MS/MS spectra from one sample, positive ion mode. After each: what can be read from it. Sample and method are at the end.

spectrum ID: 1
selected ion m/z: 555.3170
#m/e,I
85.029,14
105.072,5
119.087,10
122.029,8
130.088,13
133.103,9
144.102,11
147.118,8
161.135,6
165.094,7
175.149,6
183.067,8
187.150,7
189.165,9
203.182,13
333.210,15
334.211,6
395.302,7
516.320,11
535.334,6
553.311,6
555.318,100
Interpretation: No formula scored well. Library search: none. Eluted at 319 s.

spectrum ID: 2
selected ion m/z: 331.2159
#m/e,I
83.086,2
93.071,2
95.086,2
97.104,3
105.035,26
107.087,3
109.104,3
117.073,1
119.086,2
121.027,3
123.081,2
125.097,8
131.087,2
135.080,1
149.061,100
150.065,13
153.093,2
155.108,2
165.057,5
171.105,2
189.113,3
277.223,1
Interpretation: Ranked ion formulas (unconfirmed): C17H31O6+ 0.15. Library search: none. Eluted at 318 s.

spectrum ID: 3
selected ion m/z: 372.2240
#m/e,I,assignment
79.056,46,C6H7+
81.071,18,C6H9+
83.051,18,C5H7O+
93.072,48,
95.087,37,C7H11+
105.002,14,C3H5O2S+
107.087,60,C8H11+
109.100,24,C8H13+
121.103,62,C9H13+
122.029,43,C3H8NO2S+
132.012,21,C4H6NO2S+
135.083,20,C6H15OS+
135.119,31,C10H15+
145.103,13,
149.061,30,C9H9O2+
149.100,20,C7H17OS+
159.118,15,C12H15+
189.168,22,C11H25S+
191.181,100,C14H23+
266.196,20,C16H28NS+
312.205,31,
326.220,20,C18H32NO2S+
Interpretation: Tentative composition C19H34NO4S+. This scan alone may not settle the call. Eluted at 330 s.

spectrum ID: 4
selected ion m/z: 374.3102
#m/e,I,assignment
95.087,28,C7H11+
100.078,30,C5H10NO+
107.087,30,C8H11+
119.087,24,C9H11+
121.103,30,C9H13+
133.102,36,C10H13+
135.119,42,C10H15+
147.119,57,C11H15+
149.062,24,C9H9O2+
149.134,44,C11H17+
159.119,50,C12H15+
161.134,52,C12H17+
163.114,38,C11H15O+
163.152,24,
175.150,39,C13H19+
177.130,50,C12H17O+
189.167,27,C14H21+
201.166,66,C15H21+
215.182,43,C16H23+
321.261,47,C24H33+
339.273,84,C24H35O+
356.299,100,C24H38NO+
Interpretation: Tentative composition C24H40NO2+. Eluted at 323 s.
Possible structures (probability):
CC(CCC(N)=O)C1CCC2C3C(O)CC4CC(O)CCC4(C)C3CCC12C as [M+H-H2O]+: 14%
CC(CCC(N)=O)C1CCC2C3CC=C4CC(O)CCC4(C)C3CCC12C as [M+H]+: 14%
CC(CCC(N)=O)C1CCC2C3CC(O)C4CC(O)CCC4(C)C3CCC12C as [M+H-H2O]+ (in silico): 6%
none of these: 66%

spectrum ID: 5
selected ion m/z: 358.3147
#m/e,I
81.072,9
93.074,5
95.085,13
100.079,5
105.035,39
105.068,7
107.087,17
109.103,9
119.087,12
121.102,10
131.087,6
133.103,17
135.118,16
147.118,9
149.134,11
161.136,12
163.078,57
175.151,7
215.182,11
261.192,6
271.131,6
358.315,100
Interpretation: Fragments with one fitting formula: 149.134 C11H17+, 109.103 C8H13+, 107.087 C8H11+, 81.072 C6H9+. No formula scored well. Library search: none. Eluted at 314 s.

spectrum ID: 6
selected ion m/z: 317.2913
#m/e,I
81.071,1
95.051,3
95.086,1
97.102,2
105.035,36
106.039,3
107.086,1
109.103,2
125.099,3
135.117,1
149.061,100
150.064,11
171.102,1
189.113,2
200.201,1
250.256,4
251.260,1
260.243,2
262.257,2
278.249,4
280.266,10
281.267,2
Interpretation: Tentative composition C18H38NO3+. What was isolated is the M+1 isotope of that ion. Eluted at 333 s.

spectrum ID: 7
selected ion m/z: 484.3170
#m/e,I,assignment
87.045,6,C4H7O2+
89.061,6,C4H9O2+
95.086,5,C7H11+
103.040,25,C4H7O3+
121.102,6,C9H13+
125.098,5,C8H13O+
126.022,6,
133.088,7,C6H13O3+
133.103,7,C10H13+
135.119,11,C10H15+
147.120,5,
159.119,5,C12H15+
162.113,8,C7H16NO3+
177.117,5,
197.156,100,C12H21O2+
198.157,12,
201.166,7,C15H21+
227.128,15,C12H19O4+
245.145,5,
319.140,25,
339.272,5,
464.290,10,
Interpretation: Tentative composition C22H46NO10+. Eluted at 307 s.

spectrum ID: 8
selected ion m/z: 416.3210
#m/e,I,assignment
95.086,31,C7H11+
105.071,26,C8H9+
107.087,30,C8H11+
121.102,23,C9H13+
133.103,31,C10H13+
135.119,45,C10H15+
145.102,35,C11H13+
147.118,38,C11H15+
149.134,27,C11H17+
159.119,37,C12H15+
161.133,41,C12H17+
173.136,20,
175.150,28,C13H19+
187.149,21,C14H19+
201.167,32,C15H21+
213.166,32,C16H21+
215.183,32,C16H23+
227.179,25,C17H23+
229.197,27,C17H25+
323.278,100,C24H35+
341.289,77,C24H37O+
416.325,23,
Interpretation: Likely Glycolithocholic acid, CC(CCC(=O)NCC(=O)O)C1CCC2C3CCC4CC(O)CCC4(C)C3CCC12C or a close isomer (C26H43NO4, [M+H-H2O]+). Eluted at 310 s.
Possible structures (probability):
Glycolithocholic acid, CC(CCC(=O)NCC(=O)O)C1CCC2C3CCC4CC(O)CCC4(C)C3CCC12C as [M+H-H2O]+: 31%
CC(CCC(=O)NCC(=O)O)C1CCC2C3CCC4CC=CCC4(C)C3CCC12C as [M+H]+ (in silico): 3%
none of these: 66%

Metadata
Species: Homo sapiens
Acquired on: maXis
Preparation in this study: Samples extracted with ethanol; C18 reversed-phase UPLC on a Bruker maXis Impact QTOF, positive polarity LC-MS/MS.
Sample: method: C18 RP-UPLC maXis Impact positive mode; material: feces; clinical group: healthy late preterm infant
